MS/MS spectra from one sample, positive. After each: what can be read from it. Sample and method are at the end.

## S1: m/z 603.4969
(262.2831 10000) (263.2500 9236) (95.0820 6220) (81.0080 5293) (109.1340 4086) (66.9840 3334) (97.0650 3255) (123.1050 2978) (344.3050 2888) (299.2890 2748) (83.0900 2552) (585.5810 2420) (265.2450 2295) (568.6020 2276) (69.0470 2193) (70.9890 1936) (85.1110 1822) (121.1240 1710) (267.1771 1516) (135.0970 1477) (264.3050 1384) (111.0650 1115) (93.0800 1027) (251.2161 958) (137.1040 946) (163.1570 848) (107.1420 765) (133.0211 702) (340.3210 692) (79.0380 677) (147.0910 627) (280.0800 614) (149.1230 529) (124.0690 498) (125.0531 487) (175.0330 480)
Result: Unknown. Eluted at 29.4 min.

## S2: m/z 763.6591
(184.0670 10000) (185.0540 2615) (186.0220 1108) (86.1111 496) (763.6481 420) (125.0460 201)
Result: Tentative composition C43H90N2O6P+. What was isolated is the M+2 isotope of that ion. Eluted at 29.3 min.

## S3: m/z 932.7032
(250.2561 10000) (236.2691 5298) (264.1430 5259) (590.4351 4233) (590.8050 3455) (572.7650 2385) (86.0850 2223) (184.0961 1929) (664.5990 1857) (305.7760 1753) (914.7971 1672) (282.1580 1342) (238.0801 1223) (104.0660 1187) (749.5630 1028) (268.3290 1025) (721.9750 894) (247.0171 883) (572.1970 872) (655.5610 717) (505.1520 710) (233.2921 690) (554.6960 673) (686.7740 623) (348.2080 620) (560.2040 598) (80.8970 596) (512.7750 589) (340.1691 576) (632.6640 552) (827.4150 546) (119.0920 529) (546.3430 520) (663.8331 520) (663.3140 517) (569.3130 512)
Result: Tentative composition C51H98NO13+. Some main peaks are unassigned, so the spectrum may be mixed. Eluted at 29.4 min.

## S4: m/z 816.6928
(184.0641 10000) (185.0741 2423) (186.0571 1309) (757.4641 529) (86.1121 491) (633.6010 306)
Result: A weak lead: SM 41:2;O2, C46H91N2O6P, [M+NH4]+. This ion alone may not settle the call. Eluted at 29.4 min.

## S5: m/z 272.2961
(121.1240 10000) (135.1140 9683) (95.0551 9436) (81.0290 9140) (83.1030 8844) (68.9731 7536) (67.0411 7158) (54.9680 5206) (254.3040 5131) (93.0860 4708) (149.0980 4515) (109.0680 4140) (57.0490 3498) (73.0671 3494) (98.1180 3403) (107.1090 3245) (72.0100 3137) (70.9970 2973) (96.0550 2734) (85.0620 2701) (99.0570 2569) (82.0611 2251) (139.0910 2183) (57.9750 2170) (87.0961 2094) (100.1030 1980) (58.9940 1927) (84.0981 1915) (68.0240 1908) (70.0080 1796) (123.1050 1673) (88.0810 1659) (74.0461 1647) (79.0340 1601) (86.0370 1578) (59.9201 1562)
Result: No confident match or formula. Eluted at 29.2 min.

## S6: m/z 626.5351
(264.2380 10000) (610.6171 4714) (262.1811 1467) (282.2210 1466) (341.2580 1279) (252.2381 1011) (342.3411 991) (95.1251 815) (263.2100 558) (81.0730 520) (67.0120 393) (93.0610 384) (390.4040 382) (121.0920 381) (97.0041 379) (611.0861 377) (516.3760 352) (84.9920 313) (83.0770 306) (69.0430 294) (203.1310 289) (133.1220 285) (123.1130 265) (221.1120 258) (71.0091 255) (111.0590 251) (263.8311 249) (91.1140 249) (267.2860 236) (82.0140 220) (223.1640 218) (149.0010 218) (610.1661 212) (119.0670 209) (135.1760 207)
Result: Tentative composition C37H72NO6+. Some main peaks are unassigned, so the spectrum may be mixed. Eluted at 29.3 min.

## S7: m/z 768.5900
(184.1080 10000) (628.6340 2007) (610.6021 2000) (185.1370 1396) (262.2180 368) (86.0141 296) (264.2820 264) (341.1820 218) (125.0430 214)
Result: Tentative composition C44H83NO7P+. Eluted at 29.3 min.

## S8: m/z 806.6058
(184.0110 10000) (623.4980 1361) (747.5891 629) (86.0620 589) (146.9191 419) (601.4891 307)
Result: Tentative composition C47H85NO7P+. Some main peaks are unassigned, so the spectrum may be mixed. Eluted at 29.3 min.

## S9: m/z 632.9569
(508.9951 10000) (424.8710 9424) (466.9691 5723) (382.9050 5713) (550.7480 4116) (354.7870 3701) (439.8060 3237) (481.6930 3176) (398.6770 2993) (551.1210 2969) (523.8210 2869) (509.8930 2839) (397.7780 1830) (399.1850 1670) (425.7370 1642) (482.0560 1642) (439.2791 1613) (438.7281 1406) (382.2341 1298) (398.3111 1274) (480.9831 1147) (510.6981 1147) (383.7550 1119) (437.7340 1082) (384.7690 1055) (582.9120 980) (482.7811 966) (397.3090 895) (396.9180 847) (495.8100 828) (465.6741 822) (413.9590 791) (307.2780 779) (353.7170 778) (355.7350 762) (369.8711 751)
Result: Reads as inorganic or metal-containing ion. Eluted at 29.3 min.

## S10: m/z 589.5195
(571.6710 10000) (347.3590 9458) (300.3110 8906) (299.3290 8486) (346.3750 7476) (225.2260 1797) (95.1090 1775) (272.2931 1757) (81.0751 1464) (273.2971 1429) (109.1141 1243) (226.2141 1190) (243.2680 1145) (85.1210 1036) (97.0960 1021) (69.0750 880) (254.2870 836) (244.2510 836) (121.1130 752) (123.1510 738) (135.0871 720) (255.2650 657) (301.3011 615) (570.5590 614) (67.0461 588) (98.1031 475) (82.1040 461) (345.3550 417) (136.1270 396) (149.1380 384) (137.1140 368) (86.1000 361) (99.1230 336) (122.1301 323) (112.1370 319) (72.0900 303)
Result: Tentative composition C38H69O4+. Some main peaks are unassigned, so the spectrum may be mixed. Eluted at 29.3 min.

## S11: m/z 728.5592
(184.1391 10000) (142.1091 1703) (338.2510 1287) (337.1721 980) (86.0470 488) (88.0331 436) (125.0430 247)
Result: Tentative composition C41H79NO7P+. This ion alone may not settle the call. Eluted at 29.3 min.

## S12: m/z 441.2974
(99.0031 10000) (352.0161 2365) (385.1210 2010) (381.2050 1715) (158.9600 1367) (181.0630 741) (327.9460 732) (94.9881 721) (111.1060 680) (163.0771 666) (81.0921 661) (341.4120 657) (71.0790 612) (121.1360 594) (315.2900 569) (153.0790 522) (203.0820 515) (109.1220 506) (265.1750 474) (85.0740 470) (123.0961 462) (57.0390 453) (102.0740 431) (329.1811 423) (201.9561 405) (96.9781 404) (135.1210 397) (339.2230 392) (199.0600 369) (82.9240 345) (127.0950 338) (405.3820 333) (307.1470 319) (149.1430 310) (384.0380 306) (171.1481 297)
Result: Tentative composition C26H42NaO4+. This ion alone may not settle the call. Some main peaks are unassigned, so the spectrum may be mixed. Eluted at 29.4 min.

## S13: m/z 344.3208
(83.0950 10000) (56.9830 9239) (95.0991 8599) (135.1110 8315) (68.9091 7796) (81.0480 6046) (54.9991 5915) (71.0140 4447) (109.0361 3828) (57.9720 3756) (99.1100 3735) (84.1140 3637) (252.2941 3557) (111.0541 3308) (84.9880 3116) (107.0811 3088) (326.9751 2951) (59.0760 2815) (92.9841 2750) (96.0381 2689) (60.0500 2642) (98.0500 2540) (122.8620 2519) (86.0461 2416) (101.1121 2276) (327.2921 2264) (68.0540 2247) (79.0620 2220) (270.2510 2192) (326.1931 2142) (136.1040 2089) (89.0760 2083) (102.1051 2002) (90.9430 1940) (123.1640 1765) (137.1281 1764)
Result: Not annotated. Eluted at 29.3 min.

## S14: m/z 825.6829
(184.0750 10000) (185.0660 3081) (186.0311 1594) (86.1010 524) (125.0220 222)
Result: Likely the lipid SM 43:3;O2 (C48H93N2O6P, [M+H]+). Eluted at 29.2 min.
Peaks: 184.0750 C12H10NO+ | 186.0311 C7H9NO3P+

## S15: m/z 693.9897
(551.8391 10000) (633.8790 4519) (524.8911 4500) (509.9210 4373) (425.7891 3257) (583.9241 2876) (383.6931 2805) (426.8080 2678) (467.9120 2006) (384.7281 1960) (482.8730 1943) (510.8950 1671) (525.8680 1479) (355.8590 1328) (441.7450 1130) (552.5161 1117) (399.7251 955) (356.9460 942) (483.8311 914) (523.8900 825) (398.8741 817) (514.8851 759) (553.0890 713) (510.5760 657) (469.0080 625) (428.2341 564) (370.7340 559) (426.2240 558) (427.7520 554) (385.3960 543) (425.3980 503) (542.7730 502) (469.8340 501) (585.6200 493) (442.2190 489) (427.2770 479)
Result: Reads as inorganic or metal-containing ion. Eluted at 29.3 min.

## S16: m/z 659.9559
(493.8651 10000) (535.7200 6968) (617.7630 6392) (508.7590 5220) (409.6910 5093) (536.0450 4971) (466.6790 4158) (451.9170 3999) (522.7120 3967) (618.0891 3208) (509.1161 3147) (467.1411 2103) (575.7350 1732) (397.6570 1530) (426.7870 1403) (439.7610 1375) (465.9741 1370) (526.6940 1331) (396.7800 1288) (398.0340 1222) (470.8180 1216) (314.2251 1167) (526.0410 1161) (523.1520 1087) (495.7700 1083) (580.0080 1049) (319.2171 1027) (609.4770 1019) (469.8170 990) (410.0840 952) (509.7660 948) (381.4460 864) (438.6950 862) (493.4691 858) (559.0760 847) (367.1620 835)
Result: Reads as inorganic or metal-containing ion. Eluted at 29.3 min.

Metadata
Organism: Homo sapiens
Instrument: Orbitrap Eclipse
Sample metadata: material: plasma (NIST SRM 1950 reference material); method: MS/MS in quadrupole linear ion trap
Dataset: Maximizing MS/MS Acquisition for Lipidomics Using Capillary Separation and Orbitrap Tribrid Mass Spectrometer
Tags: lipidomics, nanoLC, tribrid instrument
Repository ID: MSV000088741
